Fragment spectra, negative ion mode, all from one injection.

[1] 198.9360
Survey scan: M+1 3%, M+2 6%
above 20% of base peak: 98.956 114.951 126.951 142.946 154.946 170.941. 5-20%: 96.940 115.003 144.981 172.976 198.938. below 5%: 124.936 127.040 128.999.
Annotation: Reads as inorganic or metal-containing ion. Retention 2.5 min. CE 40.

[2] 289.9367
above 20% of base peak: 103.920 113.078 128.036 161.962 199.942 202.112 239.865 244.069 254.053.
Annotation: Reads as inorganic or metal-containing ion. A better scan would help confirm this. The spectrum may be mixed. Retention 2.5 min. CE 40.

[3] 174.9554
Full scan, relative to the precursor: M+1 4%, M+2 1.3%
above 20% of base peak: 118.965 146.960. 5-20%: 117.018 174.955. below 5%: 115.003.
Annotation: Reads as inorganic or metal-containing ion. Retention 2.5 min. CE 40.

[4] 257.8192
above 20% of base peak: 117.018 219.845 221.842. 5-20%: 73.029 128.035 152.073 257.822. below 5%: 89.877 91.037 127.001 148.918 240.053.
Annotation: Reads as inorganic or metal-containing ion. A better scan would help confirm this. The spectrum may be mixed. Retention 2.6 min. CE 40.

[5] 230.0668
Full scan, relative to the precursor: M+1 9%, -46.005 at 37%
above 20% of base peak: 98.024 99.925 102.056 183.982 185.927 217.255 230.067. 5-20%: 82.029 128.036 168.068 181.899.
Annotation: Ion formula probably C9H12NO6-. A better scan would help confirm this. Retention 2.5 min. CE 40.

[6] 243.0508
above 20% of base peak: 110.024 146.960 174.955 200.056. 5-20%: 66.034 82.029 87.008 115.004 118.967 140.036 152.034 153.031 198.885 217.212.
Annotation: Reads as inorganic or metal-containing ion. A better scan would help confirm this. The spectrum may be mixed. Retention 2.5 min. CE 40.

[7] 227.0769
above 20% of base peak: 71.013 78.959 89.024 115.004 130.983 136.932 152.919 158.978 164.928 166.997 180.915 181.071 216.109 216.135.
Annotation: The ion is C7H15O8-. Some main peaks are unassigned, so the spectrum may be mixed. The spectrum may be mixed. Retention 2.5 min. CE 40.

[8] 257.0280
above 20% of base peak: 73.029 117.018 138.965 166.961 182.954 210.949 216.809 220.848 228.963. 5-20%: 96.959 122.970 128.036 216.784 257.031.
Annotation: Reads as inorganic or metal-containing ion. The spectrum may be mixed. Retention 2.5 min. CE 40.

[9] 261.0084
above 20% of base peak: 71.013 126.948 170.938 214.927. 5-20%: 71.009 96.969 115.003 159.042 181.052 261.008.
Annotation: Reads as inorganic or metal-containing ion. The spectrum may be mixed. Retention 2.6 min. CE 40.

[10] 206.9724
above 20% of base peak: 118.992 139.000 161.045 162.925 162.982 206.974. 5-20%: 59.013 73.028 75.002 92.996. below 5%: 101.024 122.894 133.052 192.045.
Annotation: Losses from the precursor: CO2 to 162.982. The spectrum may be mixed. Retention 2.5 min. CE 40.

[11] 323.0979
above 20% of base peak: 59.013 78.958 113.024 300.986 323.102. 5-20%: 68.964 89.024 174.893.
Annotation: Ion formula probably C12H19O10-. A better scan would help confirm this. Some main peaks are unassigned, so the spectrum may be mixed. The spectrum may be mixed. Retention 2.5 min. CE 40.

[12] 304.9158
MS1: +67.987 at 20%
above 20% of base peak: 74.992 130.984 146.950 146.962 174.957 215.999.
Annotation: Reads as inorganic or metal-containing ion. Retention 2.5 min. CE 40.

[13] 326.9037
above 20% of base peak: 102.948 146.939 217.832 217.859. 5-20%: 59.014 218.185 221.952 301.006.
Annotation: Reads as inorganic or metal-containing ion. The spectrum may be mixed. Retention 2.5 min. CE 40.

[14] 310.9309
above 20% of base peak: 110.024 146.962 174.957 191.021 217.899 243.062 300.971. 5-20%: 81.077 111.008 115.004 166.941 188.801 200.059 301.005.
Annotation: Reads as inorganic or metal-containing ion. A better scan would help confirm this. The spectrum may be mixed. Retention 2.5 min. CE 40.

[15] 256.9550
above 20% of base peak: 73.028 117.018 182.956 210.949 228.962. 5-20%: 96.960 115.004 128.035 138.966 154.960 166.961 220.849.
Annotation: Reads as inorganic or metal-containing ion. The spectrum may be mixed. Retention 2.6 min. CE 40.

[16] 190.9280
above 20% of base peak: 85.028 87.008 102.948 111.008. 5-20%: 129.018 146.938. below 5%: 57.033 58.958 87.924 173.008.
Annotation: Reads as inorganic or metal-containing ion. The spectrum may be mixed. Retention 2.5 min. CE 40.

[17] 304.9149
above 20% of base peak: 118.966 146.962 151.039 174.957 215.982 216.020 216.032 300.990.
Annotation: Reads as inorganic or metal-containing ion. A better scan would help confirm this. Retention 2.5 min. CE 40.

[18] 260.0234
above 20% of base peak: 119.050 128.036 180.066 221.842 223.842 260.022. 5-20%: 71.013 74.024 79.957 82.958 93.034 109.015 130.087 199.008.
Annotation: Ion formula probably C9H10NO6S-. The spectrum may be mixed. Retention 2.5 min. CE 40.

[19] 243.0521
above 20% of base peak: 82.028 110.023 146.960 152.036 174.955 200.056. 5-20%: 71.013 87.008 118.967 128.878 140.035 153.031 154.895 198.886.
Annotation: Reads as inorganic or metal-containing ion. A better scan would help confirm this. The spectrum may be mixed. Retention 2.6 min. CE 40.

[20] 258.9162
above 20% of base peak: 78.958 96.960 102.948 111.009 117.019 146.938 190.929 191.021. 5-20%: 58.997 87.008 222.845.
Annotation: Reads as inorganic or metal-containing ion. The spectrum may be mixed. Retention 2.5 min. CE 40.

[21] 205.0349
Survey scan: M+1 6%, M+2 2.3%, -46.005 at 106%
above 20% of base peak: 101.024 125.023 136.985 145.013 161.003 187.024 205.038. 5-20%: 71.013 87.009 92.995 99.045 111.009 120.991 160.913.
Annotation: Losses from the precursor: C2H4O2 to 145.013. Retention 2.6 min. CE 40.

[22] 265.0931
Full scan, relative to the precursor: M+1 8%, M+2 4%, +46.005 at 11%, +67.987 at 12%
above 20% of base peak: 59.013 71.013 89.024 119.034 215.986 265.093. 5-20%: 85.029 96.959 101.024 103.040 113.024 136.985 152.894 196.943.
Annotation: Likely formula C10H18O8 ([M-H]-, ion C10H17O8-). Retention 2.5 min. CE 40.
Annotated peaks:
- 59.013 C2H3O2-
- 71.013 C3H3O2- loss of C7H14O6
- 85.029 C4H5O2- loss of C6H12O6
- 89.024 C3H5O3- loss of C7H12O5
- 101.024 C4H5O3- loss of C6H12O5
- 103.040 C4H7O3- loss of C6H10O5
- 113.024 C5H5O3- loss of C5H12O5
- 119.034 C4H7O4- loss of C6H10O4
- 265.093 C10H17O8- (precursor)
Candidates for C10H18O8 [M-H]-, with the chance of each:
- OCC1OC(OC2C(O)C2CO)C(O)C(O)C1O, p=0.14
- O=CCC(O)COC1OC(CO)C(O)C(O)C1O, p=0.10
- CC(C)(OC1OC(CO)C(O)C(O)C1O)C(=O)O, p=0.04
- CC(CC(=O)O)OC1OC(CO)C(O)C(O)C1O (in silico), p=0.03
- other, p=0.69

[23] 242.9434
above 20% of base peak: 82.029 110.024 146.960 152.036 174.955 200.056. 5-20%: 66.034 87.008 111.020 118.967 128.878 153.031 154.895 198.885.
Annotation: No confident match or formula. The spectrum may be mixed. Retention 2.6 min. CE 40.

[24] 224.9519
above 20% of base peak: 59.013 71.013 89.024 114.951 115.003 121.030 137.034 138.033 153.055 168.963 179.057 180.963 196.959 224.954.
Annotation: Unknown. The spectrum may be mixed. Retention 2.5 min. CE 40.

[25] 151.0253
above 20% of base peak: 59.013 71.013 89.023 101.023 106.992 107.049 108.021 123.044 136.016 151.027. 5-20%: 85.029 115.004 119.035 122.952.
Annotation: No annotation. The spectrum may be mixed. Retention 2.5 min. CE 40.

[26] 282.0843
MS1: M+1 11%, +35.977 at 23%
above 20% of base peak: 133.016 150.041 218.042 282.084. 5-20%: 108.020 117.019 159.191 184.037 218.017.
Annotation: Tentatively Guanosine, Nc1nc2c(ncn2C2OC(CO)C(O)C2O)c(=O)[nH]1 or a related isomer (C10H13N5O5, [M-H]-). Retention 2.5 min. CE 40.
Annotated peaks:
- 108.020 C4H2N3O- loss of C6H10N2O4
- 150.041 C5H4N5O- loss of C5H8O4
- 218.042 C9H6N4O3-•
- 282.084 C10H12N5O5- (precursor)
Candidates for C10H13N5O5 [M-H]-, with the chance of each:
- Guanosine, Nc1nc2c(ncn2C2OC(CO)C(O)C2O)c(=O)[nH]1, p=0.20
- Crotonoside, Nc1nc(O)nc2c1ncn2C1OC(CO)C(O)C1O, p=0.03
- other, p=0.77

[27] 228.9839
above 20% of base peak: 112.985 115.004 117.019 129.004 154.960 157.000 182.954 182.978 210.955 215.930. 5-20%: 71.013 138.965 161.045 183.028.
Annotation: Losses from the precursor: CH2O2 to 182.978. The spectrum may be mixed. Retention 2.6 min. CE 40.

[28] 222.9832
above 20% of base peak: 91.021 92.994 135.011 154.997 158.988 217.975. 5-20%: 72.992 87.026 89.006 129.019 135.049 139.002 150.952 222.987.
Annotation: No confident match or formula. The spectrum may be mixed. Retention 2.5 min. CE 40.

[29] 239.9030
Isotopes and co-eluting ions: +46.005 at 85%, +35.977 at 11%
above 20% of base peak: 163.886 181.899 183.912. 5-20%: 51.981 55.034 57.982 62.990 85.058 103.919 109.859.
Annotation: Reads as iron adduct ion (FeC3H4O7S-). Retention 2.5 min. CE 40.

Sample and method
Source: Triticum aestivum
Acquired on: Thermo Q Exactive HF-X Orbitrap
Strain: Zhoumai 22
Material: grain
Method: negative polarity, C18
Extract: 80% methanol
Sample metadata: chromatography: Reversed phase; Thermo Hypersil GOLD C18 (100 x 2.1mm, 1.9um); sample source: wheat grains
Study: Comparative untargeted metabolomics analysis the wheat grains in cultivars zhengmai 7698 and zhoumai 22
